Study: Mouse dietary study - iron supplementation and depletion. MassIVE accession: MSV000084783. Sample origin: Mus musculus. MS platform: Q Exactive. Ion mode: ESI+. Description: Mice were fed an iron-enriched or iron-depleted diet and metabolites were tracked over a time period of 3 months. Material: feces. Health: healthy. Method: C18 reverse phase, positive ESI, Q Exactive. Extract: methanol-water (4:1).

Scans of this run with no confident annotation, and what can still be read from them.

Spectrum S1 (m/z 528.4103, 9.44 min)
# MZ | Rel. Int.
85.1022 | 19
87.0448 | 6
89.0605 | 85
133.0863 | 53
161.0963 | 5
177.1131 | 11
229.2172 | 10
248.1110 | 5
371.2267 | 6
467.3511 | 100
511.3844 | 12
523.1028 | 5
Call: Composition C26H58NO9+; not identified further. Likely class: Organooxygen compounds.
Fragment ions: 511.3844 C26H55O9+ (loss of NH3); 371.2267 C16H35O9+ (loss of C10H23N); 229.2172 C14H29O2+; 177.1131 C8H17O4+; 161.0963 C11H13O+; 133.0863 C6H13O3+; 89.0605 C4H9O2+; 87.0448 C4H7O2+; 85.1022 C6H13+

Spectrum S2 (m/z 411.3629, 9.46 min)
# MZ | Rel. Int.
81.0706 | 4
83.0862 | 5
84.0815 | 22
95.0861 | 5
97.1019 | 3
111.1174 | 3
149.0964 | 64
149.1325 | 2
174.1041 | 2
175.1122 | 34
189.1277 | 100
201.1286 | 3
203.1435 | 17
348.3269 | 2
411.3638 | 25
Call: By mass alone: 149.0964 C10H13O+, 84.0815 C5H10N+.

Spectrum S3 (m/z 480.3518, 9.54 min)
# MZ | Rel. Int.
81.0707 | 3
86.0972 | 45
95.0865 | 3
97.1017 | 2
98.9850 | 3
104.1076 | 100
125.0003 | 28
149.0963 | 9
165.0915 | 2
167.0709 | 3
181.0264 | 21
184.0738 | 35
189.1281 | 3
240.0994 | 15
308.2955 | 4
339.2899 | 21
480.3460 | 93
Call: By mass alone: 104.1076 C5H14NO+, 86.0972 C5H12N+.

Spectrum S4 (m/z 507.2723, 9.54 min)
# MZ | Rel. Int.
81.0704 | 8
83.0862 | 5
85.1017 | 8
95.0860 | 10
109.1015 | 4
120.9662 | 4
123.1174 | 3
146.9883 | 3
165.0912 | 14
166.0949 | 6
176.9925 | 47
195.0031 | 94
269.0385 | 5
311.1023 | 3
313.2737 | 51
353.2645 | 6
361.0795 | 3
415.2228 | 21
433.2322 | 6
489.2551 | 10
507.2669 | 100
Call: By mass alone: 95.0860 C7H11+, 85.1017 C6H13+, 83.0862 C6H11+, 81.0704 C6H9+.

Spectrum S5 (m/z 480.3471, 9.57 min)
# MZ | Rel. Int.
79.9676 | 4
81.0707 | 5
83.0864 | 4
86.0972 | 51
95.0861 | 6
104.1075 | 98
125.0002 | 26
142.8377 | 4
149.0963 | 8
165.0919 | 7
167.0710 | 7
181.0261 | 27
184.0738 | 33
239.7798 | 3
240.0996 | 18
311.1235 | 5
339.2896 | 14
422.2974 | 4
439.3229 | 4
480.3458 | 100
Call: Ion formula probably C24H51NO6P+. This scan alone may not settle the call.
Fragment ions: 480.3458 C24H51NO6P+ (precursor); 339.2896 C21H39O3+ (loss of C3H12NO3P); 240.0996 C8H19NO5P+; 184.0738 C5H15NO4P+; 181.0261 C5H10O5P+; 167.0710 C9H11O3+; 165.0919 C10H13O2+; 149.0963 C10H13O+; 125.0002 C2H6O4P+; 104.1075 C5H14NO+; 95.0861 C7H11+; 86.0972 C5H12N+; 81.0707 C6H9+

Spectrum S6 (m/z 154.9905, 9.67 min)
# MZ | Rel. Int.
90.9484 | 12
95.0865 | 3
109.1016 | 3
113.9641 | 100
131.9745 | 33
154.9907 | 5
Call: Reads as inorganic or metal-containing ion.

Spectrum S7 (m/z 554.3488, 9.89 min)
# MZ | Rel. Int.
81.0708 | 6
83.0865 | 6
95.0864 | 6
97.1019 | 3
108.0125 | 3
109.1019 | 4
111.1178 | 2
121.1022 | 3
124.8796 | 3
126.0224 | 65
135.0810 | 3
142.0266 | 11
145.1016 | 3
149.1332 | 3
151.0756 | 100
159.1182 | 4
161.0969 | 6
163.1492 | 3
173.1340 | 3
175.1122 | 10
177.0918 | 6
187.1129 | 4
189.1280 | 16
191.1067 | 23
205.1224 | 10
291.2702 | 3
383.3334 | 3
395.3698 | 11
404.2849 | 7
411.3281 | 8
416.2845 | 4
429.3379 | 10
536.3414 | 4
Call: C30H52NO6S+; most likely C30H51NO6S as [M+H]+. No structure assigned. This scan alone may not settle the call.
Candidates for C30H51NO6S [M+H]+, with the chance of each: Cc1c(O)cc2c(c1C)OC(C)(CCCC(C)CCCC(C)CCCC(C)C(=O)NCCS(=O)(=O)O)CC2 (in silico) (16%); something else (84%)
Fragment ions: 429.3379 C28H45O3+ (loss of C2H7NO3S); 411.3281 C28H43O2+ (loss of C2H9NO4S); 404.2849 C21H42NO4S+ (loss of C9H10O2); 205.1224 C13H17O2+; 191.1067 C12H15O2+; 189.1280 C13H17O+; 177.0918 C11H13O2+; 175.1122 C12H15O+; 161.0969 C11H13O+; 151.0756 C9H11O2+; 142.0266 C6H6O4+•; 126.0224 C2H8NO3S+; 109.1019 C8H13+; 95.0864 C7H11+; 83.0865 C6H11+; 81.0708 C6H9+

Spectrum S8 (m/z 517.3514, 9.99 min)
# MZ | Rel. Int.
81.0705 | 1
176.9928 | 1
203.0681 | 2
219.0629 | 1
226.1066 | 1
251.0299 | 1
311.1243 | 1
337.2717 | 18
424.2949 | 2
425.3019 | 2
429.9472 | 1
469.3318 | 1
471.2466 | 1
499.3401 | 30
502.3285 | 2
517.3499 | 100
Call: Ion formula probably C29H50NaO6+.
Fragment ions: 517.3499 C29H50NaO6+ (precursor); 499.3401 C29H48NaO5+ (loss of H2O); 425.3019 C26H42NaO3+ (loss of C3H8O3); 337.2717 C19H38NaO3+ (loss of C10H12O3); 203.0681 C10H12NaO3+
